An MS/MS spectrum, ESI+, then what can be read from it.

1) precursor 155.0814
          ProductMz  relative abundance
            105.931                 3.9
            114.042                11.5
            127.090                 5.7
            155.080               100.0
Ion C7H11N2O2+, likely [M+H]+ of C7H10N2O2; structure open. Confidence 0.80. It comes off at 0.5 min.
Chance of each structure for C7H10N2O2 [M+H]+: 4-hydroxy-3-methyl-5-prop-2-enyl-1H-imidazol-2-one, C=CCc1[nH]c(=O)n(C)c1O 14% | not listed 86%

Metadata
Sample origin: Salinispora goodfellowii
Instrument: 6520 Quadrupole Time-of-Flight LC/MS
Study design: Twenty-one Salinispora strains were grown in A1 medium in triplicate and extracted with ethyl acetate after 7 and 12 days of culture. The study profiles chemical diversity (chemotyping) across species and strains, with medium blanks as controls.
Preparation in this study: Cultures grown in A1 medium, extracted with ethyl acetate at day 7 and 12; LC-MS on an Agilent 6520 Q-TOF, positive ionization.
Sample metadata: setting: isolation site: Madeira Islands; time: day 12; extract: ethyl acetate; medium: A1 medium; strain: CNY_666
Title: Salinispora chemotyping project
Accession: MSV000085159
